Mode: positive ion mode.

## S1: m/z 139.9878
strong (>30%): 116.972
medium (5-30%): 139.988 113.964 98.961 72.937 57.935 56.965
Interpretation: Likely inorganic or metal-containing ion. This scan alone may not settle the call. (p = 0.78). RT 721 s.

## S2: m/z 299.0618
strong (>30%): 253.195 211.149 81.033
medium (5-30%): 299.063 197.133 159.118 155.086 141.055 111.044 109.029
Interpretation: Low-mass fragments fit 81.033 C5H5O+. No formula scored well. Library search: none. RT 354 s.

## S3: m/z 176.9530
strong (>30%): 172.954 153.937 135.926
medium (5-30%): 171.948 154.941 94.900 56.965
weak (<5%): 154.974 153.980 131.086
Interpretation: Likely inorganic or metal-containing ion. (p = 0.80). RT 720 s.

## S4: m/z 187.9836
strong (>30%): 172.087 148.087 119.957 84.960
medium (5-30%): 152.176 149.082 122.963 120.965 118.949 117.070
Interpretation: No formula scored well. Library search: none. RT 716 s.

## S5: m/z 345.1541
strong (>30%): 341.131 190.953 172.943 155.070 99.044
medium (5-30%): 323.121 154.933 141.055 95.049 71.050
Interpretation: The ion is C16H25O8+. This scan alone may not settle the call. Some main peaks are unassigned, so the spectrum may be mixed. RT 342 s.

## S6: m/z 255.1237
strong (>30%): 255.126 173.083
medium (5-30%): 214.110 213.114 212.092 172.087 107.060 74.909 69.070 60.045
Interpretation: Mass differences fit C2H2O to 213.114. Ranked ion formulas (unconfirmed): C14H15N4O+, score 0.89. If right, neutral C14H14N4O, [M+H]+. If C14H15N4O+: fragment formulas: 213.114 C12H13N4+, 173.083 C9H9N4+, 172.087 C10H10N3+, 107.060 C6H7N2+, 69.070 C5H9+, 60.045 C2H6NO+. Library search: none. RT 705 s.

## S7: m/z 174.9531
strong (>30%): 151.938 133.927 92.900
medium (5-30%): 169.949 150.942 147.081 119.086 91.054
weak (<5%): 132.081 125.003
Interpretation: Likely inorganic or metal-containing ion. (p = 0.80). RT 737 s.

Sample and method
Organism: Homo sapiens
Acquired on: Q Exactive
Study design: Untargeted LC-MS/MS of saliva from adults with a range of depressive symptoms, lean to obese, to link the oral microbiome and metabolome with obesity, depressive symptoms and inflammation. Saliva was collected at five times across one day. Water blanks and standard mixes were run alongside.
Sample: material: saliva; time: 12:00 h; extract: 80% methanol
Project: SEED - Saliva Dataset
Keywords: saliva, human, SEED
